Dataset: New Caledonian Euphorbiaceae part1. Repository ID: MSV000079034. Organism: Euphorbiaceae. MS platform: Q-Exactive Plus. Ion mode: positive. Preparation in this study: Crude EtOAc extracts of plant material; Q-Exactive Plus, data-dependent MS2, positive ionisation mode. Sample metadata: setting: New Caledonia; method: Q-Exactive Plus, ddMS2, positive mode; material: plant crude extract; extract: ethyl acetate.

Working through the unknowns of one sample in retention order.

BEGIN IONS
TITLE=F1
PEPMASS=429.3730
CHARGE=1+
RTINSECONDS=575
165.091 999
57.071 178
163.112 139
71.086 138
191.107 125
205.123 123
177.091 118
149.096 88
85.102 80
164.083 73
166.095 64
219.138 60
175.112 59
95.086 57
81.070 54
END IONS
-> Small ions: 163.112 C11H15O+, 149.096 C10H13O+, 95.086 C7H11+, 85.102 C6H13+, 81.070 C6H9+. Formula: undetermined. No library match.

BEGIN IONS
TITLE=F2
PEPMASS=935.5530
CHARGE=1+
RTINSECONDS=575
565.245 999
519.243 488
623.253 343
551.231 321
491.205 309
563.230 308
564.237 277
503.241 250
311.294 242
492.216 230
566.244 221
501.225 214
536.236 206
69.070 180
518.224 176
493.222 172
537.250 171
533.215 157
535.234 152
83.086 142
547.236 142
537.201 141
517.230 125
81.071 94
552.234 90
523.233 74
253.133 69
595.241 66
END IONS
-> Small ions: 69.070 C5H9+. Formula: undetermined. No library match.

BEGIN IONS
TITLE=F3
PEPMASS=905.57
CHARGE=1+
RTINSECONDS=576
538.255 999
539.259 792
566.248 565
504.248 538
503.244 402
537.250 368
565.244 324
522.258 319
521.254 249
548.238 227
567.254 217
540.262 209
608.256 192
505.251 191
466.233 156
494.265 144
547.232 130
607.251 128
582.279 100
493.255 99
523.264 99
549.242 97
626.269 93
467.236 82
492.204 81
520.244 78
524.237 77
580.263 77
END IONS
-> [M+H]+ of C55H74N4O7; a weak lead is C=Cc1c(C)c2cc3nc(c4c5nc(cc6[nH]c(cc1[nH]2)c(C)c6CC)C(C)=C5C(=O)OC4(O)C(=O)OC)C(CCC(=O)OCC=C(C)CCCC(C)CCCC(C)CCCC(C)C)C3C or something close to it. Likely class: Tetrapyrroles and derivatives. What was isolated is the M+2 isotope of that ion. Estimated probability 0.51.

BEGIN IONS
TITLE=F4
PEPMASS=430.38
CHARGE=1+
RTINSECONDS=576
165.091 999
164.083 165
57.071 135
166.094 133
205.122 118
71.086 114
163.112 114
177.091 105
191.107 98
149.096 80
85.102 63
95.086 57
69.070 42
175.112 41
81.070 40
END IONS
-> Small ions: 163.112 C11H15O+, 149.096 C10H13O+, 95.086 C7H11+, 85.102 C6H13+, 71.086 C5H11+. Formula: undetermined. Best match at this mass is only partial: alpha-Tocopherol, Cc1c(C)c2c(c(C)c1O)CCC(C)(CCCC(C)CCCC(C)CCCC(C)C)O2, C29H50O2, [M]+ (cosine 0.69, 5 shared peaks).

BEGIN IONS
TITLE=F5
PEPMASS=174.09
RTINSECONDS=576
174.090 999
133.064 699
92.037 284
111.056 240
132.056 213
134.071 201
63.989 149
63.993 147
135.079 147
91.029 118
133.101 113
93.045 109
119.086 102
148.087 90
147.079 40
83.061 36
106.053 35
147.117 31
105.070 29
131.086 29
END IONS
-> Small ions: 134.071 C7H8N3+, 132.056 C7H6N3+, 119.086 C9H11+. Formula: undetermined. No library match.

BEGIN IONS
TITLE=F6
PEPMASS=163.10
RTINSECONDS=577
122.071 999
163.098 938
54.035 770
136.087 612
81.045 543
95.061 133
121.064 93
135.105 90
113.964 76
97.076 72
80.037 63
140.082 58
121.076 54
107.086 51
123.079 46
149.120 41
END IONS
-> Small ions: 122.071 C6H8N3+, 121.076 C7H9N2+, 107.086 C8H11+, 95.061 C5H7N2+, 81.045 C4H5N2+. Formula: undetermined. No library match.

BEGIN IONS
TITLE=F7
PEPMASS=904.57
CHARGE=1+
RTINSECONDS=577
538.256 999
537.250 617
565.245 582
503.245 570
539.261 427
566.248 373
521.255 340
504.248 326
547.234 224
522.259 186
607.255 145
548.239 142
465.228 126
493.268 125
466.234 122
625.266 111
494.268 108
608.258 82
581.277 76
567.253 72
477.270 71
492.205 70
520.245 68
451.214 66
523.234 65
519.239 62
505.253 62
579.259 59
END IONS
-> [M+H]+ of C55H74N4O7; a weak lead is C=Cc1c(C)c2cc3nc(c4c5nc(cc6[nH]c(cc1[nH]2)c(C)c6CC)C(C)=C5C(=O)OC4(O)C(=O)OC)C(CCC(=O)OCC=C(C)CCCC(C)CCCC(C)CCCC(C)C)C3C or something close to it. Likely class: Tetrapyrroles and derivatives. What was isolated is the M+1 isotope of that ion. Estimated probability 0.50.

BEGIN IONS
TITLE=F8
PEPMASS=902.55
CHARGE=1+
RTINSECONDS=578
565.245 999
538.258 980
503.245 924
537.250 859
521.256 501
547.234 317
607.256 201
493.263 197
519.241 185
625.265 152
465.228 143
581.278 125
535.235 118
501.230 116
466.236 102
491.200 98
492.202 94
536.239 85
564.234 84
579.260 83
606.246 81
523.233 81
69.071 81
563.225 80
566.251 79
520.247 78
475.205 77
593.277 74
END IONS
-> Best ion formula, uncertain: C55H73N4O7+. What was isolated is the M+1 isotope of that ion. Estimated probability 0.67.

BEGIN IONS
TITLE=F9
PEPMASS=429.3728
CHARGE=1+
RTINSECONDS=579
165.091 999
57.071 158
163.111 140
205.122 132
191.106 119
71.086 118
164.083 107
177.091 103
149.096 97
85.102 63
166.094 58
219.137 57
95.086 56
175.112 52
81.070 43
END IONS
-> Small ions: 95.086 C7H11+, 85.102 C6H13+, 71.086 C5H11+. Formula: undetermined. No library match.

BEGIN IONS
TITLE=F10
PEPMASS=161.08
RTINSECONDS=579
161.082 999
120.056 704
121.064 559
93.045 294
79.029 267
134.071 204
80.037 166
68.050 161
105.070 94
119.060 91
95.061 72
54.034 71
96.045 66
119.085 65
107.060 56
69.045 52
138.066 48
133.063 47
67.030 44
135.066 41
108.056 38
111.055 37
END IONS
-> Small ions: 135.066 C6H7N4+, 108.056 C5H6N3+, 107.060 C6H7N2+, 96.045 C5H6NO+, 95.061 C5H7N2+, 93.045 C5H5N2+, 79.029 C4H3N2+, 69.045 C3H5N2+, 68.050 C4H6N+, 67.030 C3H3N2+. Formula: undetermined. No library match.

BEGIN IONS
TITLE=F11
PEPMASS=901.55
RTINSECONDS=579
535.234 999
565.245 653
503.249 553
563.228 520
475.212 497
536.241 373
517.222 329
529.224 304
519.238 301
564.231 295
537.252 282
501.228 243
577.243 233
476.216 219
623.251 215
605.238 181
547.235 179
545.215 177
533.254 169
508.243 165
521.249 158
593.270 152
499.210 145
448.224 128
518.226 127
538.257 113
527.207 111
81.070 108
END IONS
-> Small ions: 81.070 C6H9+. Formula: undetermined. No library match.

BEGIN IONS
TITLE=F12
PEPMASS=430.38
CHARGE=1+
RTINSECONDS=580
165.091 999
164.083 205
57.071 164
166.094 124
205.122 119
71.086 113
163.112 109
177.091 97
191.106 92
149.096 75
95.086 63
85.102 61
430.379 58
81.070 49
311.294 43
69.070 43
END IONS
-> Small ions: 163.112 C11H15O+, 149.096 C10H13O+, 95.086 C7H11+, 85.102 C6H13+, 71.086 C5H11+. Formula: undetermined. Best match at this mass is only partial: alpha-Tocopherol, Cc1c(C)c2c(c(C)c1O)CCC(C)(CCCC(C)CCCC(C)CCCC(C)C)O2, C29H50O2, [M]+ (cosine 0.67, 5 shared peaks).

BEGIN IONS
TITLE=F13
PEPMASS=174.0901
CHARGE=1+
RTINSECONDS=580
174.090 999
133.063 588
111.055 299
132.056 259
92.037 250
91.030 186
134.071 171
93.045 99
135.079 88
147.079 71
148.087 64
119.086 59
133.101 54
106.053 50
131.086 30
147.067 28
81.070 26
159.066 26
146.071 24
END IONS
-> Small ions: 134.071 C7H8N3+, 132.056 C7H6N3+, 131.086 C10H11+, 119.086 C9H11+. Formula: undetermined. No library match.

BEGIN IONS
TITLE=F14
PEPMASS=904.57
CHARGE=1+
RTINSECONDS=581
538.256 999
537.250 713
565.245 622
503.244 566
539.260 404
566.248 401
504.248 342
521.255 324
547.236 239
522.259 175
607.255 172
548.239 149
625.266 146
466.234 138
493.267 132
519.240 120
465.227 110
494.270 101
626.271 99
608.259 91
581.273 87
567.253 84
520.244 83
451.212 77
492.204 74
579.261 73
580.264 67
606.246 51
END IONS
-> [M+H]+ of C55H74N4O7; a weak lead is C=Cc1c(C)c2cc3nc(c4c5nc(cc6[nH]c(cc1[nH]2)c(C)c6CC)C(C)=C5C(=O)OC4(O)C(=O)OC)C(CCC(=O)OCC=C(C)CCCC(C)CCCC(C)CCCC(C)C)C3C or something close to it. What was isolated is the M+1 isotope of that ion. Estimated probability 0.51.

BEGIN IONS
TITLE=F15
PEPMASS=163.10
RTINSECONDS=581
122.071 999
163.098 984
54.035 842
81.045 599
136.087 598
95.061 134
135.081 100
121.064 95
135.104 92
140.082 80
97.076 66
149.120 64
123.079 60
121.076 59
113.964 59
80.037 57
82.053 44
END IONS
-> Small ions: 135.081 C9H11O+, 95.061 C5H7N2+, 81.045 C4H5N2+. Formula: undetermined. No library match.
